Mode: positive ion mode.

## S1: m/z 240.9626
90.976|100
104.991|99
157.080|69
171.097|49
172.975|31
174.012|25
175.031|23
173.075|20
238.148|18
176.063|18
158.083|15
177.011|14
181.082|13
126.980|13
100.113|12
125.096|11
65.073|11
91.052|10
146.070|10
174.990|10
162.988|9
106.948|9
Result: Formula: undetermined. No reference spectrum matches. Elutes at 12.2 min.

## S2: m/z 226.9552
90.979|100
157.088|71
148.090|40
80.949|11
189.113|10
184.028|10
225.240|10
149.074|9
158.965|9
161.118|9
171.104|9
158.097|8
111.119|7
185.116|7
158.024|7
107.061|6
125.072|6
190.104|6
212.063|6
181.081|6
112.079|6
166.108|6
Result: Formula: undetermined. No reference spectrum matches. Elutes at 12.3 min.

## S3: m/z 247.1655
124.086|100 [C6H10N3+]
148.088|35 [C8H10N3+ (loss of C4H9N3)]
107.061|18 [C6H7N2+]
125.088|13
174.103|12 [C10H12N3+ (loss of C2H7N3)]
165.112|8
176.116|8
123.077|8
228.192|7
156.084|6
80.947|6
84.064|6
186.171|6
165.089|5 [C6H9N6+ (loss of C6H10)]
172.115|5
145.080|5
83.061|5 [C4H7N2+]
203.167|5
162.103|5 [C9H12N3+ (loss of C3H7N3)]
230.125|5
200.088|5
71.048|5
Result: Ion formula probably C12H19N6+. Estimated probability 0.86. Elutes at 12.4 min.

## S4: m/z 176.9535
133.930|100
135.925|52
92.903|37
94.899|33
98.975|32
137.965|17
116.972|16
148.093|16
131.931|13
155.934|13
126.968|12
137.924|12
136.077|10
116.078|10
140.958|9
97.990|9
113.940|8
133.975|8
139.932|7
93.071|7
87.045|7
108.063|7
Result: Formula: undetermined. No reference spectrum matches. Elutes at 12.8 min.

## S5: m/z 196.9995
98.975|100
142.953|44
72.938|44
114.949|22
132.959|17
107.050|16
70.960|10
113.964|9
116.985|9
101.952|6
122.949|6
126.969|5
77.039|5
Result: Likely inorganic or metal-containing ion. Estimated probability 0.80. Elutes at 13.3 min.

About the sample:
Organism: Pseudomonas aeruginosa
Acquired on: maXis
Study design: Example dataset for a feature-based molecular networking protocol for metabolite annotation, using LC-MS/MS data from Pseudomonas aeruginosa PA14.
Method: Bruker maXis LC-MS/MS
Strain: PA14
Data set: MIMB Feature Based Molecular Networking for Metabolite Annotation Sample Data
MassIVE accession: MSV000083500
